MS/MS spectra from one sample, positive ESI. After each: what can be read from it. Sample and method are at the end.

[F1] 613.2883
462.271(999), 126.023(734) C2H8NO3S+, 498.293(499) C23H48NO6S2+ (loss of C3HNO4), 480.282(490), 337.254(287), 319.243(198), 516.305(180), 209.135(160), 227.145(153), 208.066(147) C7H14NO4S+, 107.086(139) C8H11+, 145.102(134) C11H13+, 159.118(128) C12H15+, 119.087(124) C9H11+
Call: Tentatively 3-Sulfocholyltaurine, CC(CCC(=O)NCCS(=O)(=O)O)C1CCC2C3C(O)CC4CC(OS(=O)(=O)O)CCC4(C)C3CC(O)C12C or a related isomer (C26H45NO10S2, [M+NH4]+). Class: Steroids and steroid derivatives. RT = 4.5 min.
Chance of each structure for C26H45NO10S2 [M+NH4]+: 0.26 3-Sulfocholyltaurine, CC(CCC(=O)NCCS(=O)(=O)O)C1CCC2C3C(O)CC4CC(OS(=O)(=O)O)CCC4(C)C3CC(O)C12C; 0.16 CC(CCC(=O)NCCS(=O)(=O)O)C1CCC2C3C(OS(=O)(=O)O)CC4CC(O)CCC4(C)C3CC(O)C12C; 0.58 other

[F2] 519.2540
288.125(999) C16H18NO4+, 272.130(283) C16H18NO3+, 138.093(277) C8H12NO+, 382.168(249) C22H24NO5+ (loss of C8H11NO), 107.050(175) C7H7O+, 123.045(173) C7H7O2+, 519.254(97) C30H35N2O6+ (precursor), 120.082(97) C8H10N+, 154.088(82) C8H12NO2+, 179.096(63), 134.098(53) C9H12N+, 94.066(46) C6H8N+, 149.061(39), 270.116(36)
Call: Best ion formula, uncertain: C30H35N2O6+. RT = 4.6 min

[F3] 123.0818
123.082(999) C8H11O+ (precursor), 67.055(114) C5H7+ (loss of C3H4O), 95.050(71) C6H7O+ (loss of C2H4), 81.071(45) C6H9+ (loss of C2H2O), 95.086(33) C7H11+ (loss of CO), 96.045(17)
Call: Best ion formula, uncertain: C8H11O+. This scan alone may not settle the call. RT = 4.6 min

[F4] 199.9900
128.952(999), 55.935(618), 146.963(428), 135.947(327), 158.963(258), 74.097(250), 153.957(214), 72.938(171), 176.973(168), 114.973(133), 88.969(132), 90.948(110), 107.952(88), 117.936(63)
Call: Reads as inorganic or metal-containing ion. RT = 4.6 min

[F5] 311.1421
130.066(999) C9H8N+ (loss of C9H11NO3), 294.115(654) C18H16NO3+ (loss of NH3), 107.050(391) C7H7O+, 234.093(259) C16H12NO+ (loss of C2H7NO2), 206.098(127) C15H12N+ (loss of C3H7NO3), 188.072(85) C11H10NO2+ (loss of C7H9NO), 146.061(70) C9H8NO+ (loss of C9H11NO2), 200.072(68) C12H10NO2+ (loss of C6H9NO), 248.108(51) C17H14NO+ (loss of CH5NO2), 311.142(46) C18H19N2O3+ (precursor), 79.055(46) C6H7+, 170.061(40) C11H8NO+ (loss of C7H11NO2), 158.062(39), 222.093(33)
Call: Ion C18H19N2O3+, likely [M+H]+ of C18H18N2O3; structure open. This scan alone may not settle the call. RT = 4.6 min

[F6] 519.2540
288.125(999) C16H18NO4+, 382.167(432) C22H24NO5+ (loss of C8H11NO), 138.093(389) C8H12NO+, 107.050(203) C7H7O+, 272.130(196) C16H18NO3+, 123.045(162) C7H7O2+, 519.253(157) C30H35N2O6+ (precursor), 154.088(114) C8H12NO2+, 120.082(95) C8H10N+, 179.096(61), 136.077(53) C8H10NO+, 260.130(50) C15H18NO3+, 276.125(49) C15H18NO4+, 134.097(48) C9H12N+
Call: Best ion formula, uncertain: C30H35N2O6+. RT = 4.6 min

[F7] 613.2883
462.271(999), 126.023(612) C2H8NO3S+, 480.282(578), 498.290(408) C23H48NO6S2+ (loss of C3HNO4), 337.254(311), 209.135(227), 319.244(180), 159.118(175) C12H15+, 208.065(174) C7H14NO4S+, 516.303(166) C26H46NO7S+ (loss of H3NO3S), 227.145(150), 199.149(145) C15H19+, 107.086(141) C8H11+, 105.071(136) C8H9+
Call: Tentatively 3-Sulfocholyltaurine, CC(CCC(=O)NCCS(=O)(=O)O)C1CCC2C3C(O)CC4CC(OS(=O)(=O)O)CCC4(C)C3CC(O)C12C or a related isomer (C26H45NO10S2, [M+NH4]+). Class: Steroids and steroid derivatives. RT = 4.6 min.
Chance of each structure for C26H45NO10S2 [M+NH4]+: 0.26 3-Sulfocholyltaurine, CC(CCC(=O)NCCS(=O)(=O)O)C1CCC2C3C(O)CC4CC(OS(=O)(=O)O)CCC4(C)C3CC(O)C12C; 0.16 CC(CCC(=O)NCCS(=O)(=O)O)C1CCC2C3C(OS(=O)(=O)O)CC4CC(O)CCC4(C)C3CC(O)C12C; 0.58 other

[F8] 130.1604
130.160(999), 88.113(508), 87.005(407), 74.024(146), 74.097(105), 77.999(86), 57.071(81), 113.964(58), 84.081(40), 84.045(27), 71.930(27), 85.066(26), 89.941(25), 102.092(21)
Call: The ion is C8H20N+. This scan alone may not settle the call. RT = 4.6 min

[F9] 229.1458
229.145(999) C12H21O4+ (precursor), 147.118(753) C11H15+ (loss of CH6O4), 81.071(474) C6H9+ (loss of C6H12O4), 165.129(335) C11H17O+ (loss of CH2O2 + H2O), 105.071(263) C8H9+ (loss of C4H12O4), 119.087(260) C9H11+ (loss of C3H10O4), 123.118(232) C9H15+ (loss of C3H6O4), 175.113(225) C12H15O+ (loss of 3 H2O), 91.055(211) C7H7+ (loss of C5H14O4), 67.055(190) C5H7+ (loss of C7H14O4), 157.103(177) C12H13+ (loss of H8O4), 121.102(145) C9H13+ (loss of C3H8O4), 193.124(112) C12H17O2+ (loss of 2 H2O), 97.066(111) C6H9O+ (loss of C6H12O3)
Call: Likely the lipid FA 12:2;O2 (C12H20O4, [M+H]+). This scan alone may not settle the call. RT = 4.6 min

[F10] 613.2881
462.270(999), 126.023(710) C2H8NO3S+, 480.281(523), 498.294(424) C23H48NO6S2+ (loss of C3HNO4), 337.256(382), 319.246(227), 209.134(223), 208.066(194) C7H14NO4S+, 105.071(168) C8H9+, 227.145(166), 199.150(136), 157.103(134), 159.119(124), 516.304(122)
Call: Tentatively 3-Sulfocholyltaurine, CC(CCC(=O)NCCS(=O)(=O)O)C1CCC2C3C(O)CC4CC(OS(=O)(=O)O)CCC4(C)C3CC(O)C12C or a related isomer (C26H45NO10S2, [M+NH4]+). Class: Steroids and steroid derivatives. RT = 4.7 min.
Chance of each structure for C26H45NO10S2 [M+NH4]+: 0.26 3-Sulfocholyltaurine, CC(CCC(=O)NCCS(=O)(=O)O)C1CCC2C3C(O)CC4CC(OS(=O)(=O)O)CCC4(C)C3CC(O)C12C; 0.16 CC(CCC(=O)NCCS(=O)(=O)O)C1CCC2C3C(OS(=O)(=O)O)CC4CC(O)CCC4(C)C3CC(O)C12C; 0.58 other

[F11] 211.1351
147.118(999) C11H15+ (loss of CH2O2 + H2O), 81.071(714) C6H9+ (loss of C6H10O3), 119.087(421) C9H11+ (loss of C3H8O3), 91.055(400) C7H7+ (loss of C5H12O3), 105.071(357) C8H9+ (loss of C4H10O3), 123.118(308) C9H15+ (loss of C3H4O3), 175.113(284) C12H15O+ (loss of 2 H2O), 67.055(281) C5H7+ (loss of C7H12O3), 165.129(213) C11H17O+ (loss of CH2O2), 157.102(206) C12H13+ (loss of 3 H2O), 97.066(201) C6H9O+ (loss of C6H10O2), 79.055(197) C6H7+ (loss of C6H12O3), 121.102(189) C9H13+ (loss of C3H6O3), 95.086(163) C7H11+ (loss of C5H8O3)
Call: Best ion formula, uncertain: C12H19O3+. This scan alone may not settle the call. RT = 4.7 min

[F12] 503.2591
272.130(999) C16H18NO3+, 107.050(227) C7H7O+, 138.093(224) C8H12NO+, 366.173(198) C22H24NO4+ (loss of C8H11NO), 503.258(102) C30H35N2O5+ (precursor), 254.119(74) C16H16NO2+, 154.088(56) C8H12NO2+, 260.130(53) C15H18NO3+, 212.109(46) C14H14NO+, 200.109(33), 397.215(31), 257.106(27), 120.082(25), 94.066(24)
Call: Best ion formula, uncertain: C30H35N2O5+. RT = 4.7 min

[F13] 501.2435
272.130(999) C16H18NO3+, 107.050(225) C7H7O+, 366.173(223), 136.077(220) C8H10NO+, 501.243(114) C30H33N2O5+ (precursor), 254.119(77) C16H16NO2+, 260.130(62) C15H18NO3+, 154.088(55) C8H12NO2+, 212.108(43) C14H14NO+, 94.066(32), 200.109(29), 120.082(25), 199.101(25), 257.106(25)
Call: Best ion formula, uncertain: C30H33N2O5+. RT = 4.7 min

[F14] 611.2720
478.266(999), 126.023(440) C2H8NO3S+, 496.276(243) C23H46NO6S2+ (loss of C3HNO4), 353.250(213), 514.284(208) C26H44NO7S+ (loss of H3NO3S), 335.239(119), 208.066(114), 133.103(102) C10H13+, 123.082(83) C8H11O+, 119.086(82) C9H11+, 107.086(75) C8H11+, 105.070(71) C8H9+, 500.986(68), 185.134(68)
Call: Ion C26H47N2O10S2+, likely [M+NH4]+ of C26H43NO10S2; structure open. This scan alone may not settle the call. RT = 4.8 min

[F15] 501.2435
272.130(999) C16H18NO3+, 366.173(574) C22H24NO4+ (loss of C8H9NO), 136.077(484) C8H10NO+, 107.050(403) C7H7O+, 154.088(153) C8H12NO2+, 260.129(131) C15H18NO3+, 501.242(88) C30H33N2O5+ (precursor), 254.119(71) C16H16NO2+, 212.109(57) C14H14NO+, 200.109(56) C13H14NO+, 94.066(51) C6H8N+, 91.055(33), 120.082(30), 166.088(29)
Call: Best ion formula, uncertain: C30H33N2O5+. RT = 4.8 min

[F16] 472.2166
107.050(999) C7H7O+, 472.215(580) C22H34NO10+ (precursor), 366.173(330) C15H28NO9+ (loss of C7H6O), 260.130(212) C15H18NO3+, 154.088(209) C8H12NO2+, 258.114(184) C15H16NO3+, 200.109(99) C13H14NO+, 94.066(99), 186.093(76) C12H12NO+, 306.151(67) C20H20NO2+ (loss of C2H14O8), 79.055(64) C6H7+, 198.093(54) C13H12NO+, 136.077(54), 364.157(52) C15H26NO9+ (loss of C7H8O)
Call: The ion is C22H34NO10+. Class: Organooxygen compounds. This scan alone may not settle the call. RT = 4.8 min

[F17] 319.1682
148.077(999) C9H10NO+ (loss of C8H13NO3), 166.088(913) C9H12NO2+ (loss of C8H11NO2), 194.083(406) C10H12NO3+ (loss of C7H11NO), 273.162(269) C16H21N2O2+ (loss of CH2O2), 301.157(193) C17H21N2O3+ (loss of H2O), 106.066(121) C7H8N+, 134.061(112) C8H8NO+ (loss of C9H15NO3), 176.072(66) C10H10NO2+ (loss of C7H13NO2), 319.167(64) C17H23N2O4+ (precursor), 291.173(62) C16H23N2O3+ (loss of CO), 124.077(53) C7H10NO+ (loss of C10H13NO3), 132.082(51) C9H10N+ (loss of C8H13NO4), 135.069(50), 302.105(48)
Call: Ion C17H23N2O4+, likely [M+H]+ of C17H22N2O4; structure open. This scan alone may not settle the call. RT = 4.8 min

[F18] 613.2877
462.270(999), 126.023(753) C2H8NO3S+, 480.281(635), 498.293(486) C23H48NO6S2+ (loss of C3HNO4), 337.254(370), 319.244(205), 516.303(174) C26H46NO7S+ (loss of H3NO3S), 199.150(167), 209.135(165), 105.071(150) C8H9+, 107.086(146) C8H11+, 227.145(146), 208.066(141) C7H14NO4S+, 213.165(141)
Call: Tentatively 3-Sulfocholyltaurine, CC(CCC(=O)NCCS(=O)(=O)O)C1CCC2C3C(O)CC4CC(OS(=O)(=O)O)CCC4(C)C3CC(O)C12C or a related isomer (C26H45NO10S2, [M+NH4]+). Class: Steroids and steroid derivatives. RT = 4.8 min.
Chance of each structure for C26H45NO10S2 [M+NH4]+: 0.26 3-Sulfocholyltaurine, CC(CCC(=O)NCCS(=O)(=O)O)C1CCC2C3C(O)CC4CC(OS(=O)(=O)O)CCC4(C)C3CC(O)C12C; 0.16 CC(CCC(=O)NCCS(=O)(=O)O)C1CCC2C3C(OS(=O)(=O)O)CC4CC(O)CCC4(C)C3CC(O)C12C; 0.58 other

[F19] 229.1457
109.066(999) C7H9O+ (loss of C5H12O3), 67.055(746) C5H7+ (loss of C7H14O4), 109.102(569) C8H13+ (loss of C4H8O4), 81.071(555) C6H9+ (loss of C6H12O4), 229.145(483) C12H21O4+ (precursor), 107.086(377) C8H11+ (loss of C4H10O4), 135.082(375) C9H11O+ (loss of C3H10O3), 193.124(309) C12H17O2+ (loss of 2 H2O), 123.082(306) C8H11O+ (loss of C4H10O3), 123.118(299) C9H15+ (loss of C3H6O4), 169.088(294) C9H13O3+ (loss of C3H8O), 119.087(219) C9H11+ (loss of C3H10O4), 173.119(183) C9H17O3+ (loss of C3H4O), 83.086(162) C6H11+ (loss of C6H10O4)
Call: Ion C12H21O4+, likely [M+H]+ of C12H20O4; structure open. This scan alone may not settle the call. RT = 4.8 min

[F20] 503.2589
272.130(999) C16H18NO3+, 366.173(370) C22H24NO4+ (loss of C8H11NO), 138.093(339) C8H12NO+, 107.050(318) C7H7O+, 503.258(140) C30H35N2O5+ (precursor), 260.130(86) C15H18NO3+, 154.088(85) C8H12NO2+, 254.120(66) C16H16NO2+, 200.109(44) C13H14NO+, 94.066(42) C6H8N+, 212.109(40), 257.107(28), 397.214(25), 120.082(24)
Call: Best ion formula, uncertain: C30H35N2O5+. RT = 4.8 min

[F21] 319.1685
148.077(999) C9H10NO+ (loss of C8H13NO3), 166.088(744) C9H12NO2+ (loss of C8H11NO2), 194.083(350) C10H12NO3+ (loss of C7H11NO), 273.162(225) C16H21N2O2+ (loss of CH2O2), 301.157(214) C17H21N2O3+ (loss of H2O), 134.061(116) C8H8NO+ (loss of C9H15NO3), 106.066(112) C7H8N+, 135.069(62), 291.172(53) C16H23N2O3+ (loss of CO), 176.072(53) C10H10NO2+ (loss of C7H13NO2), 132.082(44) C9H10N+ (loss of C8H13NO4), 319.166(43) C17H23N2O4+ (precursor), 124.077(41) C7H10NO+ (loss of C10H13NO3), 149.085(33)
Call: Ion C17H23N2O4+, likely [M+H]+ of C17H22N2O4; structure open. This scan alone may not settle the call. RT = 4.9 min

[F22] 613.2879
462.271(999), 126.023(910) C2H8NO3S+, 480.282(839), 498.293(461) C23H48NO6S2+ (loss of C3HNO4), 337.255(316), 319.245(221), 159.118(205) C12H15+, 209.134(203), 516.302(165) C26H46NO7S+ (loss of H3NO3S), 227.146(151), 105.071(138) C8H9+, 199.149(131), 119.087(123) C9H11+, 145.102(118) C11H13+
Call: Tentatively 3-Sulfocholyltaurine, CC(CCC(=O)NCCS(=O)(=O)O)C1CCC2C3C(O)CC4CC(OS(=O)(=O)O)CCC4(C)C3CC(O)C12C or a related isomer (C26H45NO10S2, [M+NH4]+). Class: Steroids and steroid derivatives. RT = 4.9 min.
Chance of each structure for C26H45NO10S2 [M+NH4]+: 0.26 3-Sulfocholyltaurine, CC(CCC(=O)NCCS(=O)(=O)O)C1CCC2C3C(O)CC4CC(OS(=O)(=O)O)CCC4(C)C3CC(O)C12C; 0.16 CC(CCC(=O)NCCS(=O)(=O)O)C1CCC2C3C(OS(=O)(=O)O)CC4CC(O)CCC4(C)C3CC(O)C12C; 0.58 other

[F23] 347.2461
293.213(999) C18H29O3+ (loss of 3 H2O), 275.203(769) C18H27O2+ (loss of H8O4), 81.071(573) C6H9+, 109.066(390) C7H9O+, 93.071(366) C7H9+, 99.081(361) C6H11O+, 123.082(352) C8H11O+, 67.055(350) C5H7+, 95.086(350) C7H11+, 105.071(344) C8H9+, 79.055(341) C6H7+, 71.050(281) C4H7O+, 107.087(270) C8H11+, 91.055(270) C7H7+
Call: Ion C18H35O6+, likely [M+H]+ of C18H34O6; structure open. This scan alone may not settle the call. RT = 4.9 min

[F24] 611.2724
478.266(999), 126.023(788) C2H8NO3S+, 514.288(557) C26H44NO7S+ (loss of H3NO3S), 335.239(516), 460.255(354), 496.277(272) C23H46NO6S2+ (loss of C3HNO4), 208.066(191) C7H14NO4S+, 317.229(155), 227.146(152), 531.312(146) C26H47N2O7S+ (loss of SO3), 235.149(139), 353.250(126), 145.102(120) C11H13+, 253.161(116)
Call: Ion C26H47N2O10S2+, likely [M+NH4]+ of C26H43NO10S2; structure open. This scan alone may not settle the call. RT = 4.9 min

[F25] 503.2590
272.130(999) C16H18NO3+, 366.173(148) C22H24NO4+ (loss of C8H11NO), 138.093(139) C8H12NO+, 107.050(131) C7H7O+, 254.120(71) C16H16NO2+, 503.258(53) C30H35N2O5+ (precursor), 260.130(41) C15H18NO3+, 212.109(38), 154.088(32), 257.107(29), 397.215(29), 120.082(25), 200.108(21)
Call: Best ion formula, uncertain: C30H35N2O5+. RT = 4.9 min

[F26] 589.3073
343.168(999), 589.306(376) C33H41N4O6+ (precursor), 164.072(193) C9H10NO2+, 136.077(155) C8H10NO+, 211.124(105) C14H15N2+, 225.140(72) C15H17N2+, 272.130(54) C16H18NO3+, 180.103(53) C10H14NO2+, 464.221(51), 123.045(43) C7H7O2+, 273.132(41), 269.130(41), 467.241(38), 107.050(33)
Call: [M+H]+ of C33H40N4O6; best candidate, uncertain: C=CC1=C(C)C(CC2=NC(=Cc3[nH]c(CC4NC(=O)C(C)=C4CC)c(C)c3CCC(=O)O)C(CCC(=O)O)=C2C)NC1=O. RT = 4.9 min.
Chance of each structure for C33H40N4O6 [M+H]+: 0.62 C=CC1=C(C)C(CC2=NC(=Cc3[nH]c(CC4NC(=O)C(C)=C4CC)c(C)c3CCC(=O)O)C(CCC(=O)O)=C2C)NC1=O; 0.38 other

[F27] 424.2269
130.066(999) C9H8N+, 294.115(651) C18H16NO3+ (loss of C6H14N2O), 311.142(589), 86.097(510) C5H12N+, 236.109(479) C16H14NO+ (loss of C8H16N2O3), 107.050(347) C7H7O+, 234.093(226) C16H12NO+ (loss of C8H18N2O3), 424.226(204) C24H30N3O4+ (precursor), 188.072(183) C11H10NO2+, 318.183(133), 248.109(105) C17H14NO+ (loss of C7H16N2O3), 222.093(102) C15H12NO+, 200.073(90) C12H10NO2+, 206.098(85) C15H12N+
Call: Ion C24H30N3O4+, likely [M+H]+ of C24H29N3O4; structure open. Class: Carboxylic acids and derivatives. This scan alone may not settle the call. RT = 5.0 min

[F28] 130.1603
130.160(999) C8H20N+ (precursor), 88.113(502) C5H14N+ (loss of C3H6), 87.005(339), 74.024(134), 74.097(95) C4H12N+ (loss of C4H8), 77.999(72), 57.071(59) C4H9+ (loss of C4H11N), 113.965(55), 84.082(45), 89.940(27), 86.097(24) C5H12N+ (loss of C3H8), 71.930(22), 86.007(21), 93.888(18)
Call: Best ion formula, uncertain: C8H20N+. This scan alone may not settle the call. RT = 5.0 min

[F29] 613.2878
462.271(999), 126.023(686) C2H8NO3S+, 480.281(549), 498.292(461) C23H48NO6S2+ (loss of C3HNO4), 337.255(364), 319.244(223), 209.134(215), 516.303(184) C26H46NO7S+ (loss of H3NO3S), 227.145(150), 199.150(146), 208.066(142) C7H14NO4S+, 105.071(119) C8H9+, 145.102(117) C11H13+, 213.165(113)
Call: Tentatively 3-Sulfocholyltaurine, CC(CCC(=O)NCCS(=O)(=O)O)C1CCC2C3C(O)CC4CC(OS(=O)(=O)O)CCC4(C)C3CC(O)C12C or a related isomer (C26H45NO10S2, [M+NH4]+). Class: Steroids and steroid derivatives. RT = 5.0 min.
Chance of each structure for C26H45NO10S2 [M+NH4]+: 0.26 3-Sulfocholyltaurine, CC(CCC(=O)NCCS(=O)(=O)O)C1CCC2C3C(O)CC4CC(OS(=O)(=O)O)CCC4(C)C3CC(O)C12C; 0.16 CC(CCC(=O)NCCS(=O)(=O)O)C1CCC2C3C(OS(=O)(=O)O)CC4CC(O)CCC4(C)C3CC(O)C12C; 0.58 other

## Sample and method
Organism: Mus musculus
Acquired on: Q Exactive
Data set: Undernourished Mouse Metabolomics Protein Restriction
